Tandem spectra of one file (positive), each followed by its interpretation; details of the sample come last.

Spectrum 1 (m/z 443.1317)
# Large [>20%]
443.1313 [C21H24NaO9+ (precursor)]
# Medium [5-20%]
411.1043 [C20H20NaO8+ (CH4O lost)]
# Small [<5%]
413.2139 411.0497 383.2003 383.1091 381.1855 342.8981 323.0737 [C13H16NaO8+] 291.0478 [C12H12NaO7+] 143.0467 [C8H8NaO+] 121.0654 [C8H9O+] 94.0499 76.9473
Interpretation: Likely formula C21H24O9 ([M+Na]+, ion C21H24NaO9+). Elutes at 6.6 min.

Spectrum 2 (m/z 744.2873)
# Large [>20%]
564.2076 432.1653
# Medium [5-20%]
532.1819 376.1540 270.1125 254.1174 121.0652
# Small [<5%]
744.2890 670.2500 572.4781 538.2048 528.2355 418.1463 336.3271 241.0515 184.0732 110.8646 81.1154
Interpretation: Fragments with one fitting formula: 121.0652 C8H9O+. Candidate ion formulas, none certain: C37H46NO15+ (score 0.38, explains 87%). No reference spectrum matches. Elutes at 6.6 min.

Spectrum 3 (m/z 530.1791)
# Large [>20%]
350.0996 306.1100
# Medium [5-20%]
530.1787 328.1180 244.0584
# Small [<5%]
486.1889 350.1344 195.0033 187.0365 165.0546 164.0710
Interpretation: Candidate ion formulas, none certain: C28H27F3NO6+ (score 0.20, explains 90%). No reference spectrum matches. Elutes at 6.7 min.

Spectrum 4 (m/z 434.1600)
# Large [>20%]
434.1599 [C25H24NO6+ (precursor)] 314.1017 [C17H16NO5+] 270.1124 [C16H16NO3+] 165.0545 [C9H9O3+] 150.0553 [C8H8NO2+] 123.0441 [C7H7O2+]
# Medium [5-20%]
147.0437 [C9H7O2+] 121.0656 [C8H9O+] 119.0499 [C8H7O+]
Interpretation: Tentative composition C25H24NO6+. Elutes at 6.7 min.

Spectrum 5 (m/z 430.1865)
# Large [>20%]
250.1072 [C13H16NO4+]
# Medium [5-20%]
356.1490 [C20H22NO5+ (C3H6O2 lost)] 164.0705 [C9H10NO2+] 121.0650 [C8H9O+] 87.0446 [C4H7O2+]
Interpretation: Tentative composition C23H28NO7+. Class: Benzene and substituted derivatives. Elutes at 6.8 min.

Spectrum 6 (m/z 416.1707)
# Large [>20%]
236.0916 [C12H14NO4+]
# Medium [5-20%]
342.1338 [C19H20NO5+ (C3H6O2 lost)] 121.0650 [C8H9O+]
Interpretation: Likely formula C22H25NO7 ([M+H]+, ion C22H26NO7+). Elutes at 6.8 min.

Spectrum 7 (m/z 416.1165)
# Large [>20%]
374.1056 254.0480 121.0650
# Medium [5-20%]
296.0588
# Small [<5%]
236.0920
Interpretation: Mass differences fit C2H2O to 374.1056. Candidate ion formulas, none certain: C21H22NO6S+ (score 0.82, explains 100%); C24H19ClN3O2+ (score 0.18, explains 94%). The first would be C21H21NO6S as [M+H]+. If C21H22NO6S+: peaks explained: 374.1056 C19H20NO5S+, 296.0588 C13H14NO5S+, 254.0480 C11H12NO4S+, 121.0650 C8H9O+. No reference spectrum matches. Elutes at 6.9 min.

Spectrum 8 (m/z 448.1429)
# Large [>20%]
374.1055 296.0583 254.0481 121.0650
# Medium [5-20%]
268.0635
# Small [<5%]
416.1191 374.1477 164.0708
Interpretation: Candidate ion formulas, none certain: C22H26NO7S+ (score 0.58, explains 81%). If C22H26NO7S+: fragments: 374.1055 C19H20NO5S+, 296.0583 C13H14NO5S+, 268.0635 C12H14NO4S+, 254.0481 C11H12NO4S+, 121.0650 C8H9O+. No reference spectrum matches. Elutes at 6.9 min.

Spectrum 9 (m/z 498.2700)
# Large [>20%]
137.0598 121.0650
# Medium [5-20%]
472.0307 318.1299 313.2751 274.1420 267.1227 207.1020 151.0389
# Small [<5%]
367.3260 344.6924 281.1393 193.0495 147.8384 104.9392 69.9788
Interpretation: Candidate ion formulas, none certain: C25H40NO9+ (score 0.71, explains 65%). If C25H40NO9+: fragment formulas: 281.1393 C15H21O5+, 267.1227 C14H19O5+, 207.1020 C12H15O3+, 193.0495 C10H9O4+, 151.0389 C8H7O3+, 137.0598 C8H9O2+, 121.0650 C8H9O+. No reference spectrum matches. Elutes at 7.0 min.

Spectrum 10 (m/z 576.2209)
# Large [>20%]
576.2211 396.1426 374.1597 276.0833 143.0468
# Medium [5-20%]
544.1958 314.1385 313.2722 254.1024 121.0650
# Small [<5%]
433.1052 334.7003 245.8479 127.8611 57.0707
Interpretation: Fragments with one fitting formula: 121.0650 C8H9O+. Candidate ion formulas, none certain: C30H35NNaO9+ (score 0.44, explains 80%). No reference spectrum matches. Elutes at 7.1 min.

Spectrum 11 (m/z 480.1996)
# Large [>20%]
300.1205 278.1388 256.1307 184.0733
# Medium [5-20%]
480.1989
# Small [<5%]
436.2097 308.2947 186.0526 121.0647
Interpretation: Candidate ion formulas, none certain: C25H31NNaO7+ (score 0.50, explains 85%); C20H35NO10P+ (score 0.44, explains 88%). The first would be C25H31NO7 as [M+Na]+. If C25H31NNaO7+: fragment formulas: 300.1205 C15H19NNaO4+, 278.1388 C15H20NO4+, 256.1307 C14H19NNaO2+, 186.0526 C9H9NNaO2+, 184.0733 C10H11NNaO+. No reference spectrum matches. Elutes at 7.4 min.

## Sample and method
Sample origin: Osmanthus fragrans
Acquired on: Orbitrap Fusion
Study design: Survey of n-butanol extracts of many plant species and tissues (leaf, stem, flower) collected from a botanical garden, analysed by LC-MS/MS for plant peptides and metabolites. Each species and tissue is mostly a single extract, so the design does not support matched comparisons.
Setting: botanical garden, adult live plants
Material: leaf
Data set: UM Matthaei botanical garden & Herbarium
